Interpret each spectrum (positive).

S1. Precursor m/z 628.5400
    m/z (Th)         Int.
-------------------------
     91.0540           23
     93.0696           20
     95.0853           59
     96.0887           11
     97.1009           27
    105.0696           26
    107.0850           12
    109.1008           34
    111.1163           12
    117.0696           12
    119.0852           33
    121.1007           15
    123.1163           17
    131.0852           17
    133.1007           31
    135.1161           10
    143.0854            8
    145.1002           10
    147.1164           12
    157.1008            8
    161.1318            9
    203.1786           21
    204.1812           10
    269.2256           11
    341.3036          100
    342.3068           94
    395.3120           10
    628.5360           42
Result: Low-mass fragments fit 161.1318 C12H17+, 157.1008 C12H13+, 147.1164 C11H15+, 145.1002 C11H13+, 143.0854 C11H11+, 135.1161 C10H15+, 133.1007 C10H13+, 131.0852 C10H11+, 123.1163 C9H15+, 121.1007 C9H13+, 119.0852 C9H11+, 117.0696 C9H9+, 111.1163 C8H15+, 109.1008 C8H13+, 107.0850 C8H11+, 105.0696 C8H9+, 97.1009 C7H13+, 95.0853 C7H11+, 93.0696 C7H9+, 91.0540 C7H7+. Possible markers: 91.0540 (benzyl or tropylium). It comes off at 2124 s.

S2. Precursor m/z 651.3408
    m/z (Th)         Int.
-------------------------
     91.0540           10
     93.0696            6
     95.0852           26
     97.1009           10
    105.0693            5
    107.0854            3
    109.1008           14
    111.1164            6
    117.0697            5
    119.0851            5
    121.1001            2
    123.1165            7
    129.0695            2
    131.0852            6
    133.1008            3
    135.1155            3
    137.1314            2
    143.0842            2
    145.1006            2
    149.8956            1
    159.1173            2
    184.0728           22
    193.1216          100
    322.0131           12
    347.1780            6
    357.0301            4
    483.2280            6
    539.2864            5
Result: Low-mass fragments fit 131.0852 C10H11+, 123.1165 C9H15+, 119.0851 C9H11+, 111.1164 C8H15+, 109.1008 C8H13+, 97.1009 C7H13+, 95.0852 C7H11+, 93.0696 C7H9+, 91.0540 C7H7+. It comes off at 2173 s.

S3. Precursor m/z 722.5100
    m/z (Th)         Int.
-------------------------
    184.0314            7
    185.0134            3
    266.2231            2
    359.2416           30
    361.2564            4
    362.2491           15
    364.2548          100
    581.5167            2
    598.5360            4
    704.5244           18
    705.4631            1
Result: Best ion formula, uncertain: C41H73NO7P+. It comes off at 2328 s.

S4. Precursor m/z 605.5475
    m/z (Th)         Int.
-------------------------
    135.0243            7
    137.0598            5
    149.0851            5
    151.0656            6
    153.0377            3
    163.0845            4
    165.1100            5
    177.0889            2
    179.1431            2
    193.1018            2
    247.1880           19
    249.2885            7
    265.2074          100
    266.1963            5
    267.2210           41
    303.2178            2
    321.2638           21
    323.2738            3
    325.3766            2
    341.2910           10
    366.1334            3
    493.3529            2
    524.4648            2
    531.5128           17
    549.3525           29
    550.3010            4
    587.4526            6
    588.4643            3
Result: The ion is C39H73O4+. A better scan would help confirm this. It comes off at 2063 s.

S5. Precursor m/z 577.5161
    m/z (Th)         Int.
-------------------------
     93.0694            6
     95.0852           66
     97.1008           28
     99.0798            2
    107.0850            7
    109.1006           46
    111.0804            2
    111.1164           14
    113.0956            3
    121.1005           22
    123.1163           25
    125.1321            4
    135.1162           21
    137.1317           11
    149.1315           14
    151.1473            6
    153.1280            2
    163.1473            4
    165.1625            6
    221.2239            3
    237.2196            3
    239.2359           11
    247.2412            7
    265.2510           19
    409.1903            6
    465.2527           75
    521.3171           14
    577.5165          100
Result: The ion is C37H69O4+. (p = 1.00). It comes off at 2022 s.
Peaks: 93.0694 C7H9+ | 95.0852 C7H11+ | 97.1008 C7H13+ | 107.0850 C8H11+ | 109.1006 C8H13+ | 111.1164 C8H15+ | 121.1005 C9H13+ | 123.1163 C9H15+ | 125.1321 C9H17+ | 135.1162 C10H15+ | 137.1317 C10H17+ | 149.1315 C11H17+ | 151.1473 C11H19+ | 163.1473 C12H19+ | 165.1625 C12H21+ | 239.2359 C16H31O+ | 247.2412 C18H31+ | 265.2510 C18H33O+ | 577.5165 C37H69O4+ (precursor)

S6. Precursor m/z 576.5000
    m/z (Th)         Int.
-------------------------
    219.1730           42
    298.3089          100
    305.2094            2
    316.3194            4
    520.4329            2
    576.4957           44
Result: Ranked ion formulas (unconfirmed): C33H70NO4S+ (94% of fragment height). It comes off at 2096 s.

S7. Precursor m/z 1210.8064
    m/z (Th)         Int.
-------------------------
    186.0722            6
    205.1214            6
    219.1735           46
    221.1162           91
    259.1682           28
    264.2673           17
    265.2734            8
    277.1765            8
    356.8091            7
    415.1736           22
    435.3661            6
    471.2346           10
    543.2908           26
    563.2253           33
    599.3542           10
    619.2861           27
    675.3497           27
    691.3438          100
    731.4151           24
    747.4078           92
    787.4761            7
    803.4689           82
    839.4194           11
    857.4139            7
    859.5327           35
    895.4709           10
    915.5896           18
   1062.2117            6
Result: Best ion formula, uncertain: C61H109N11NaO12+. A better scan would help confirm this. (p = 0.73). It comes off at 2069 s.
Peaks: 205.1214 C13H17O2+ | 219.1735 C15H23O+ | 221.1162 C13H17O3+ | 259.1682 C17H23O2+ | 264.2673 C18H34N+ | 747.4078 C32H56N10NaO9+ | 895.4709 C44H68N6NaO12+
Chance of each structure for C61H109N11O12 [M+Na]+: 0.09 Cyclosporin B, CC=CCC(C)C(O)C1C(=O)NC(C)C(=O)N(C)CC(=O)N(C)C(CC(C)C)C(=O)NC(C(C)C)C(=O)N(C)C(CC(C)C)C(=O)NC(C)C(=O)NC(C)C(=O)N(C)C(CC(C)C)C(=O)N(C)C(CC(C)C)C(=O)N(C)C(C(C)C)C(=O)N1C | 0.06 Cyclosporin E, CC=CCC(C)C(O)C1C(=O)NC(CC)C(=O)N(C)CC(=O)N(C)C(CC(C)C)C(=O)NC(C(C)C)C(=O)N(C)C(CC(C)C)C(=O)NC(C)C(=O)NC(C)C(=O)N(C)C(CC(C)C)C(=O)N(C)C(CC(C)C)C(=O)NC(C(C)C)C(=O)N1C | 0.04 cyclosporin A metabolite M21, CC=CCC(C)C(O)C1C(=O)NC(CC)C(=O)N(C)CC(=O)NC(CC(C)C)C(=O)NC(C(C)C)C(=O)N(C)C(CC(C)C)C(=O)NC(C)C(=O)NC(C)C(=O)N(C)C(CC(C)C)C(=O)N(C)C(CC(C)C)C(=O)N(C)C(C(C)C)C(=O)N1C | 0.81 something else

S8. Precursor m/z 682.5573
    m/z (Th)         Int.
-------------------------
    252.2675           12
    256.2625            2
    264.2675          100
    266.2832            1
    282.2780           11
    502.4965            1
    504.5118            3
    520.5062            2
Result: Likely the lipid HexCer 34:1;O2 (C40H77NO8, [M+H-H2O]+). (p = 0.81). It comes off at 2322 s.
Peaks: 252.2675 C17H34N+ | 264.2675 C18H34N+ | 282.2780 C18H36NO+

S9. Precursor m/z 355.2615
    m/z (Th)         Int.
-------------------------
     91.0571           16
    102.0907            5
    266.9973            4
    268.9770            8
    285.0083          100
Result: Likely siloxane background ion. (p = 0.95). It comes off at 2123 s.

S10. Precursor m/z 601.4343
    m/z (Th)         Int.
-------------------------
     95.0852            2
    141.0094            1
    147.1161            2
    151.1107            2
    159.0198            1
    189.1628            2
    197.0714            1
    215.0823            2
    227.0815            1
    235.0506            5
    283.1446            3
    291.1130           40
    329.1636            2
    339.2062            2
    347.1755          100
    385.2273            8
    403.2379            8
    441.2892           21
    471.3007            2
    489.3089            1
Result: Ranked ion formulas (unconfirmed): C37H62O4P+ (100% of fragment height). It comes off at 2302 s.

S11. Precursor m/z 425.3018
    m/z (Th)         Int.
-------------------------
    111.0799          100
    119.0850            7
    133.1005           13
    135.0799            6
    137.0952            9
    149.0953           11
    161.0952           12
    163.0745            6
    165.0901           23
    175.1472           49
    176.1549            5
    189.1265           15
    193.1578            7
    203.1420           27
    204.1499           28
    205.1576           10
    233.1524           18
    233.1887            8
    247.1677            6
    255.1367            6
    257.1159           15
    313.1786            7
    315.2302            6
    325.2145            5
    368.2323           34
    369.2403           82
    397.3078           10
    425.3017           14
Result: Losses from the precursor: C4H8 to 369.2403. Ranked ion formulas (unconfirmed): C28H41O3+ (100% of fragment height). Under C28H41O3+: fragments: 397.3078 C27H41O2+, 369.2403 C24H33O3+, 325.2145 C22H29O2+, 315.2302 C21H31O2+, 313.1786 C20H25O3+, 257.1159 C16H17O3+, 255.1367 C17H19O2+, 247.1677 C16H23O2+, 233.1887 C16H25O+, 233.1524 C15H21O2+, 205.1576 C14H21O+, 203.1420 C14H19O+, 193.1578 C13H21O+, 189.1265 C13H17O+, 175.1472 C13H19+, 165.0901 C10H13O2+, 163.0745 C10H11O2+, 161.0952 C11H13O+, 149.0953 C10H13O+, 137.0952 C9H13O+, 135.0799 C9H11O+, 133.1005 C10H13+, 119.0850 C9H11+, 111.0799 C7H11O+. It comes off at 2251 s.

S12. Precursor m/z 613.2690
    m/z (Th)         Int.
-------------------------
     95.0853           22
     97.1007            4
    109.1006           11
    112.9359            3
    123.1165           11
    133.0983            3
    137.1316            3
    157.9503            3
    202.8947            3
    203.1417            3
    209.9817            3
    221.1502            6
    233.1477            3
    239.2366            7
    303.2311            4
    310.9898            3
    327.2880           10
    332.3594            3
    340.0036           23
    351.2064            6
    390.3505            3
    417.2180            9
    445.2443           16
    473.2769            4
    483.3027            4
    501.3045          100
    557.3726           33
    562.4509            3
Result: Low-mass fragments fit 123.1165 C9H15+, 109.1006 C8H13+, 95.0853 C7H11+. It comes off at 2143 s.

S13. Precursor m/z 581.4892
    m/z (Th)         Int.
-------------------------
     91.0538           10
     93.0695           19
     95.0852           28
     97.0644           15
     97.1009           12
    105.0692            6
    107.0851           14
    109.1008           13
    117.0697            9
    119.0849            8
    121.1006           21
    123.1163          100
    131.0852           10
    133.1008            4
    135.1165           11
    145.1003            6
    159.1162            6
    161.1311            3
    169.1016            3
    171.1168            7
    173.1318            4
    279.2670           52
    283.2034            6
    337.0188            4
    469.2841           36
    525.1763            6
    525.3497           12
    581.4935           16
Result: Best ion formula, uncertain: C39H65O3+. It comes off at 2367 s.
Peaks: 91.0538 C7H7+ | 93.0695 C7H9+ | 95.0852 C7H11+ | 97.0644 C6H9O+ | 97.1009 C7H13+ | 105.0692 C8H9+ | 107.0851 C8H11+ | 109.1008 C8H13+ | 117.0697 C9H9+ | 119.0849 C9H11+ | 121.1006 C9H13+ | 123.1163 C9H15+ | 131.0852 C10H11+ | 135.1165 C10H15+ | 145.1003 C11H13+ | 159.1162 C12H15+ | 171.1168 C13H15+ | 279.2670 C19H35O+ | 283.2034 C20H27O+ | 581.4935 C39H65O3+ (precursor)

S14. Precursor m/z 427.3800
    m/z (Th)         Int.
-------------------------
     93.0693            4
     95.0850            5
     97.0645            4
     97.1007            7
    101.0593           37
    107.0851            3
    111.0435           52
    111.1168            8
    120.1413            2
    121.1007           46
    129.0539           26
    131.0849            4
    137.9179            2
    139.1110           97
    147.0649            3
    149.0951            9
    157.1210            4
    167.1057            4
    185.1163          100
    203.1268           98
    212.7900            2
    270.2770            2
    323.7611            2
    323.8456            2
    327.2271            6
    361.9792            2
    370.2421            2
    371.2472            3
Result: Low-mass fragments fit 139.1110 C9H15O+, 121.1007 C9H13+, 111.1168 C8H15+, 111.0435 C6H7O2+, 101.0593 C5H9O2+, 97.1007 C7H13+, 95.0850 C7H11+. It comes off at 1965 s.

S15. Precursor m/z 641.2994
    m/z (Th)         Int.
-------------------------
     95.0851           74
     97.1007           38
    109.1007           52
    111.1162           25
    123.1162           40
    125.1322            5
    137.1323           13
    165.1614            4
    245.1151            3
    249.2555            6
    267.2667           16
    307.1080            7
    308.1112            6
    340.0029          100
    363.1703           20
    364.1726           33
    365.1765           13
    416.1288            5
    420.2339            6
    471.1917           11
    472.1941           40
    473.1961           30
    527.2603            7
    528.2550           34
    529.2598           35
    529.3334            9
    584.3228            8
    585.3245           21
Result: Low-mass fragments fit 137.1323 C10H17+, 125.1322 C9H17+, 123.1162 C9H15+, 111.1162 C8H15+, 109.1007 C8H13+, 97.1007 C7H13+, 95.0851 C7H11+. It comes off at 2258 s.

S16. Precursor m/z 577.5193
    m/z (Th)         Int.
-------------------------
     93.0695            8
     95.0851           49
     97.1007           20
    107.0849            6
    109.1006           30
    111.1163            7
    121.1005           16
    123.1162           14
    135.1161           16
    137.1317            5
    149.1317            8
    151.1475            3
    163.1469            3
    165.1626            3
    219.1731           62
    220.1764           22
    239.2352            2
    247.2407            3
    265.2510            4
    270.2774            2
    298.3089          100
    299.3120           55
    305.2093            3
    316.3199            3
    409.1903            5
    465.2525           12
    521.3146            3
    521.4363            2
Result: Best ion formula, uncertain: C37H69O4+. (p = 0.80). It comes off at 2167 s.
Peaks: 93.0695 C7H9+ | 95.0851 C7H11+ | 97.1007 C7H13+ | 107.0849 C8H11+ | 109.1006 C8H13+ | 111.1163 C8H15+ | 121.1005 C9H13+ | 123.1162 C9H15+ | 135.1161 C10H15+ | 137.1317 C10H17+ | 149.1317 C11H17+ | 219.1731 C15H23O+

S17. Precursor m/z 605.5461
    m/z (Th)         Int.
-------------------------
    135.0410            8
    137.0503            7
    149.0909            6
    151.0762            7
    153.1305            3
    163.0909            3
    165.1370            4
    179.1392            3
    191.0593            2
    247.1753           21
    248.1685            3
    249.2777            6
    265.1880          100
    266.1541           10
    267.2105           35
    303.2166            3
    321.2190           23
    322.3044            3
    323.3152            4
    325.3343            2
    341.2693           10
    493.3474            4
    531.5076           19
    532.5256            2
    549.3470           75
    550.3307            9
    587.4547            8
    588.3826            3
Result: The ion is C39H73O4+. A better scan would help confirm this. It comes off at 2268 s.

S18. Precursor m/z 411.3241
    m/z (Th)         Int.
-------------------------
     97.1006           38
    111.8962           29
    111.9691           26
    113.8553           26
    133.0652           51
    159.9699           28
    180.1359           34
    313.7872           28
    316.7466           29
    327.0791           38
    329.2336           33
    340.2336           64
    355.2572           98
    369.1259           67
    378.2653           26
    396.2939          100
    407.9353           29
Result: Best ion formula, uncertain: C28H43O2+. A better scan would help confirm this. It comes off at 2118 s.

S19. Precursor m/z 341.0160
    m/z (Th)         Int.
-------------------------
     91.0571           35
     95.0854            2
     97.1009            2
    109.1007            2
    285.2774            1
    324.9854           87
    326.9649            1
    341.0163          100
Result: Ranked ion formulas (unconfirmed): C14H14ClN2O2S2+ (91% of fragment height); C10H13O11S+ (91% of fragment height). It comes off at 2135 s.

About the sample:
Species: Homo sapiens
Acquired on: LTQ Orbitrap Velos
Preparation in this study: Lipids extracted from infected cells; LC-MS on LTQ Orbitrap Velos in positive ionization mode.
Time: 0 h post-infection
Dose: MOI 5
Method: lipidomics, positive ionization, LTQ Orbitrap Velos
Material: cells
Treatment: icSARS-CoV infection
Strain: 2B4
Title: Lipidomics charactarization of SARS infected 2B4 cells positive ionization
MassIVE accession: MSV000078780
